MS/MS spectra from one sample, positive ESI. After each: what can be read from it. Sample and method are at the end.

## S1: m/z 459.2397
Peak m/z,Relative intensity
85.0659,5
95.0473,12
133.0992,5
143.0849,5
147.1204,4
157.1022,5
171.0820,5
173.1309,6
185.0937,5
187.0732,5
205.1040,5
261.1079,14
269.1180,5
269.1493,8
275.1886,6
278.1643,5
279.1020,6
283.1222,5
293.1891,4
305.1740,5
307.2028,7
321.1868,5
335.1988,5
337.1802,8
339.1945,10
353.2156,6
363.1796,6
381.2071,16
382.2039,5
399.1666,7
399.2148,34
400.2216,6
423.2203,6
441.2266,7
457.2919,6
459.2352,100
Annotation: Best ion formula, uncertain: C26H35O7+. This scan alone may not settle the call. It comes off at 3.9 min.

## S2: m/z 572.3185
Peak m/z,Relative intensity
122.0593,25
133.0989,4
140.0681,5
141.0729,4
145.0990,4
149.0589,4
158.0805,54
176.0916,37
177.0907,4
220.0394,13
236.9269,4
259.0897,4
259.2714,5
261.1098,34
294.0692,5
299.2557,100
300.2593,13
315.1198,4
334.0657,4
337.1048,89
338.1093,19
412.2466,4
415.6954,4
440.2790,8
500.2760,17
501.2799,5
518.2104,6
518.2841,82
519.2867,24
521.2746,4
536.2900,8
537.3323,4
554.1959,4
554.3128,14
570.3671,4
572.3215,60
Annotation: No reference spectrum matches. No confident formula. Mass differences fit 3 H2O to 518.2841. By mass alone: 158.0805 C7H12NO3+, 122.0593 C7H8NO+. It comes off at 5.4 min.

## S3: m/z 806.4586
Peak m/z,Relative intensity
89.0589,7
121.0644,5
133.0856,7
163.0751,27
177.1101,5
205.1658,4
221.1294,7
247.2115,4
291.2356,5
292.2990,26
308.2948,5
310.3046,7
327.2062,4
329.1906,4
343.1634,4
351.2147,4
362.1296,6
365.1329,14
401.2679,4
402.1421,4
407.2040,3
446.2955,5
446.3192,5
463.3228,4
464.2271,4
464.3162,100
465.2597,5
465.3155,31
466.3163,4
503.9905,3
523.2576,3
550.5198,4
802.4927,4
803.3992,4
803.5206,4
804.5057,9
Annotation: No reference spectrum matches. No confident formula. By mass alone: 133.0856 C6H13O3+, 121.0644 C8H9O+, 89.0589 C4H9O2+. It comes off at 6.0 min.

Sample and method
Organism: Homo sapiens
MS platform: maXis
Material: feces
Study: Danone fermentation study
